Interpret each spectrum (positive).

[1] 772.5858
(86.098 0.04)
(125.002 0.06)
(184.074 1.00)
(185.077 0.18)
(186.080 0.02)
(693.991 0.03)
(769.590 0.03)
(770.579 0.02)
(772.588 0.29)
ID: The ion is C43H83NO8P+. Likely class: Glycerophospholipids. This scan alone may not settle the call. Confidence 0.97. RT 12.0 min.
Peak formulas, by exact mass: 772.588 C43H83NO8P+ (precursor); 184.074 C5H15NO4P+

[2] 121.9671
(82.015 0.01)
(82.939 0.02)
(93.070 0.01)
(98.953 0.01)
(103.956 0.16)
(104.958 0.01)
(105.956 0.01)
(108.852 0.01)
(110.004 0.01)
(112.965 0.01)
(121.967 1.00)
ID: Reads as inorganic or metal-containing ion. Confidence 0.80. RT 11.6 min.

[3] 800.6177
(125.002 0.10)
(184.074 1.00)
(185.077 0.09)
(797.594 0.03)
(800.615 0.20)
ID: The ion is C45H87NO8P+. Likely class: Glycerophospholipids. This scan alone may not settle the call. Confidence 0.94. RT 12.1 min.
Peak formulas, by exact mass: 800.615 C45H87NO8P+ (precursor); 184.074 C5H15NO4P+

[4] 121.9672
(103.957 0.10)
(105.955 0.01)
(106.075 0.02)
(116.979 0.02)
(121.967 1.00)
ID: Reads as inorganic or metal-containing ion. Confidence 0.65. RT 12.2 min.

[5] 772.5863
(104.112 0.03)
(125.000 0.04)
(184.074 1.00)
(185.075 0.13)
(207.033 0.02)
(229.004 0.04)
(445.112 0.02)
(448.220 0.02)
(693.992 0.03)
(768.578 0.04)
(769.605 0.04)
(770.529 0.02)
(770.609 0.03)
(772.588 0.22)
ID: The ion is C43H83NO8P+. Likely class: Glycerophospholipids. This scan alone may not settle the call. Confidence 0.97. RT 11.6 min.
Peak formulas, by exact mass: 772.588 C43H83NO8P+ (precursor); 184.074 C5H15NO4P+

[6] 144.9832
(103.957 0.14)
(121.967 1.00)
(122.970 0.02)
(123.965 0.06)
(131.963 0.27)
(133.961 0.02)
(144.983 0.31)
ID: Likely chromium adduct ion: CrC2H7NO3+. This scan alone may not settle the call. Confidence 0.84. RT 11.9 min.

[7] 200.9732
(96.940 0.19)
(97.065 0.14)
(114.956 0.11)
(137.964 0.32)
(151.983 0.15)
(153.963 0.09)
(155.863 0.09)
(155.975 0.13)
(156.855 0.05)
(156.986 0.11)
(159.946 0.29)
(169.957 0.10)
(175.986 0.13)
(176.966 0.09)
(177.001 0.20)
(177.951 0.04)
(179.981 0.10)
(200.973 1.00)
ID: Reads as inorganic or metal-containing ion. Confidence 0.65. RT 11.9 min.

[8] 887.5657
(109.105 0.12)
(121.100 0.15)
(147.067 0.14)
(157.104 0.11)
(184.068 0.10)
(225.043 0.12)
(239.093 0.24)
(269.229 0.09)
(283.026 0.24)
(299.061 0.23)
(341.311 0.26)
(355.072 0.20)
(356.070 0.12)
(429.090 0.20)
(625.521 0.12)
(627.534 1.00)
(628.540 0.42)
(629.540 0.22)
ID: Ion formula probably C47H84O13P+. This scan alone may not settle the call. RT 11.9 min.

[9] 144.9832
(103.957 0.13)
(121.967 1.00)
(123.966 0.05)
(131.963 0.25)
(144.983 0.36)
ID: Likely chromium adduct ion: CrC2H7NO3+. This scan alone may not settle the call. Confidence 0.84. RT 11.9 min.

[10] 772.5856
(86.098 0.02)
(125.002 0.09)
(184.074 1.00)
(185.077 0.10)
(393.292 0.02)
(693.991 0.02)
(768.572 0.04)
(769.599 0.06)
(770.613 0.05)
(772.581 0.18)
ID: The ion is C43H83NO8P+. Likely class: Glycerophospholipids. This scan alone may not settle the call. Confidence 0.97. RT 11.7 min.
Peak formulas, by exact mass: 772.581 C43H83NO8P+ (precursor); 184.074 C5H15NO4P+

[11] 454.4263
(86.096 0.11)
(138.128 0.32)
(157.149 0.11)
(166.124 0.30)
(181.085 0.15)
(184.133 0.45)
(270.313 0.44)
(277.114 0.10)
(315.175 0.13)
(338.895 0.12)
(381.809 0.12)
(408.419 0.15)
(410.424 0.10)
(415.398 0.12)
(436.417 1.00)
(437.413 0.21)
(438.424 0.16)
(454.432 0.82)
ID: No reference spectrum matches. No formula scored well. Precursor loses H2O to 436.417. RT 11.9 min.

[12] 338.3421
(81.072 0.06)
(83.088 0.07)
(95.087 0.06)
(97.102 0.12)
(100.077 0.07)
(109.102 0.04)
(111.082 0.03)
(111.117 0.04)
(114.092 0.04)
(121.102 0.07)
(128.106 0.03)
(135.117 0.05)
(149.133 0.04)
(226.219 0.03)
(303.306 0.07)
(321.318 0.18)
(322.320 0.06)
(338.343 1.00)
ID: Tentatively the lipid FA 22:1 amide (C22H43NO, [M+H]+). Confidence 0.50. RT 11.9 min.
Peak formulas, by exact mass: 338.343 C22H44NO+ (precursor); 321.318 C22H41O+ loss of NH3; 303.306 C22H39+ loss of H2O + NH3; 149.133 C11H17+ loss of C11H27NO; 135.117 C10H15+; 121.102 C9H13+; 114.092 C6H12NO+; 111.117 C8H15+; 111.082 C7H11O+; 109.102 C8H13+; 100.077 C5H10NO+; 97.102 C7H13+; 95.087 C7H11+

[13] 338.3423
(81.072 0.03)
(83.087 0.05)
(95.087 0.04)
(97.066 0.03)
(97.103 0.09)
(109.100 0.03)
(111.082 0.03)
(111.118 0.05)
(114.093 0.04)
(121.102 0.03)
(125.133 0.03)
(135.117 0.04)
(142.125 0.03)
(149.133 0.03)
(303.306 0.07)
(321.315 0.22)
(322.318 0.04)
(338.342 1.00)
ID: Tentatively the lipid FA 22:1 amide (C22H43NO, [M+H]+). Confidence 0.51. RT 11.9 min.
Peak formulas, by exact mass: 338.342 C22H44NO+ (precursor); 321.315 C22H41O+ loss of NH3; 303.306 C22H39+ loss of H2O + NH3; 149.133 C11H17+ loss of C11H27NO; 135.117 C10H15+; 125.133 C9H17+; 121.102 C9H13+; 114.093 C6H12NO+; 111.118 C8H15+; 111.082 C7H11O+; 97.103 C7H13+; 97.066 C6H9O+; 83.087 C6H11+

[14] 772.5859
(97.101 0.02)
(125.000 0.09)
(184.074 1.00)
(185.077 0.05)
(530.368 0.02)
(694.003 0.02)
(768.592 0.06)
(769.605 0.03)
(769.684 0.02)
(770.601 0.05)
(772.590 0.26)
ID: The ion is C43H83NO8P+. Likely class: Glycerophospholipids. This scan alone may not settle the call. Confidence 0.97. RT 11.6 min.
Peak formulas, by exact mass: 772.590 C43H83NO8P+ (precursor); 184.074 C5H15NO4P+

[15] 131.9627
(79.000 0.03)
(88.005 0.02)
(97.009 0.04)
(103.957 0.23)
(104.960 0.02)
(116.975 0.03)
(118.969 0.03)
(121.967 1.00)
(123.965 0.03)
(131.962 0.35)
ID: Reads as inorganic or metal-containing ion. Confidence 0.80. RT 12.0 min.

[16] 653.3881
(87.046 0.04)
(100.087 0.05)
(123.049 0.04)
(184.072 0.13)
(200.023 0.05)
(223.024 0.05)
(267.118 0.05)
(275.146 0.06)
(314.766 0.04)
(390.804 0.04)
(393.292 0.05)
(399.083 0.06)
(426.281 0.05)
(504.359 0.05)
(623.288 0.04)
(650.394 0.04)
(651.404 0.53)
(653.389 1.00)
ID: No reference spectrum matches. No formula scored well. RT 11.9 min.

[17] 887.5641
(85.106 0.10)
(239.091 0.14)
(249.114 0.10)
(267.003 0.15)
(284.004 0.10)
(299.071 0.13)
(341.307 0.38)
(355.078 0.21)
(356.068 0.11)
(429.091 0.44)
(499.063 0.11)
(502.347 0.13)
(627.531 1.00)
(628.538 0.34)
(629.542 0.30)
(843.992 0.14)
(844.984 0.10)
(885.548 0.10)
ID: Probably PI 38:4, C47H83O13P, as [M+H]+. Confidence 0.75. RT 11.9 min.
Peak formulas, by exact mass: 629.542 C37H73O7+; 341.307 C21H41O3+; 249.114 C14H17O4+

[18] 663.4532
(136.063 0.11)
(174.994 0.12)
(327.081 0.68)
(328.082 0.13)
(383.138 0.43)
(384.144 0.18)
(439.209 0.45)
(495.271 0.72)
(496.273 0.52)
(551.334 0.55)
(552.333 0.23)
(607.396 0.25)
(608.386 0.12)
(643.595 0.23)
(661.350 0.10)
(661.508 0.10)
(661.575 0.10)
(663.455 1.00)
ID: Likely Tris(2,4-di-tert-butylphenyl)phosphate, CC(C)(C)c1ccc(OP(=O)(Oc2ccc(C(C)(C)C)cc2C(C)(C)C)Oc2ccc(C(C)(C)C)cc2C(C)(C)C)c(C(C)(C)C)c1 or a close isomer (C42H63O4P, [M+H]+). RT 11.6 min.

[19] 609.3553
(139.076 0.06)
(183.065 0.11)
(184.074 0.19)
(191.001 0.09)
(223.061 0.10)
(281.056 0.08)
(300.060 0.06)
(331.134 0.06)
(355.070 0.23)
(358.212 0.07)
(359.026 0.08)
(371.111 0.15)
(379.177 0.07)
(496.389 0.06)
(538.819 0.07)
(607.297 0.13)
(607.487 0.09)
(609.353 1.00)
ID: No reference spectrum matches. No formula scored well. RT 11.8 min.

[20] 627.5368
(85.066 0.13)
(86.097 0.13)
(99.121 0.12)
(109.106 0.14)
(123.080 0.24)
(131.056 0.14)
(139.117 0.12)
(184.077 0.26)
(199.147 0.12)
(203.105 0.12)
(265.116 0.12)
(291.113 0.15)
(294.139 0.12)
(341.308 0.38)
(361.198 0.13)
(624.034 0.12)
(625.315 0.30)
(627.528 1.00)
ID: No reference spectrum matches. No formula scored well. RT 12.1 min.

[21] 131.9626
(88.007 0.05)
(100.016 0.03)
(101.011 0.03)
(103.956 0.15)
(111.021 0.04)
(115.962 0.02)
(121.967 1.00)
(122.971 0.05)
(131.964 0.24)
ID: Reads as inorganic or metal-containing ion. Confidence 0.80. RT 12.0 min.

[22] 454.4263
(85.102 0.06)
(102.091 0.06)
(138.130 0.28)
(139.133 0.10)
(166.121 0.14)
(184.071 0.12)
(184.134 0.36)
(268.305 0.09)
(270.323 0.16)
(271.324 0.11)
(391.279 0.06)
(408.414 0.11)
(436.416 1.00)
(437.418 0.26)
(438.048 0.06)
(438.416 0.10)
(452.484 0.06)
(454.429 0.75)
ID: The ion is C28H56NO3+. This scan alone may not settle the call. RT 11.9 min.

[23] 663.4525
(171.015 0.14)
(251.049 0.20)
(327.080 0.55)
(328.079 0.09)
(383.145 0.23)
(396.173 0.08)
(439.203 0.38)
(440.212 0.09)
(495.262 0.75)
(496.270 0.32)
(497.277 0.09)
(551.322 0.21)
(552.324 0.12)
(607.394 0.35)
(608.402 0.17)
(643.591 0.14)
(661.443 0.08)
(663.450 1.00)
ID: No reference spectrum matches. No formula scored well. Precursor loses C4H8 to 607.394. RT 11.6 min.

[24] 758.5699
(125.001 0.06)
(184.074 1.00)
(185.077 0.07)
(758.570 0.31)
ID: Tentatively the lipid PC 34:2 (C42H80NO8P, [M+H]+). Confidence 0.54. RT 11.9 min.
Peak formulas, by exact mass: 758.570 C42H81NO8P+ (precursor); 184.074 C5H15NO4P+; 125.001 C2H6O4P+

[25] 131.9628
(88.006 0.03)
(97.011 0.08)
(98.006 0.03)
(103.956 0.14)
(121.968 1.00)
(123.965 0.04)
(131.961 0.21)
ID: Reads as inorganic or metal-containing ion. Confidence 0.80. RT 12.0 min.

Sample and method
Species: Mus musculus
Mass spectrometer: maXis 4G
Study design: Blood plasma from a twin cohort with healthy individuals and patients with liver cirrhosis (NAFLD), plus mouse samples from germ-free and specific-pathogen-free animals, profiled by untargeted LC-MS metabolomics. The design supports comparing cirrhosis with healthy plasma.
Preparation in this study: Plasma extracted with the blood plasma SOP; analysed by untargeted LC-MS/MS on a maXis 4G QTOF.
Group: specific-pathogen-free mouse
Dataset: Nobel twin study blood plasma
Keywords: blood, serum, twins, NAFLD, Cirrhosis
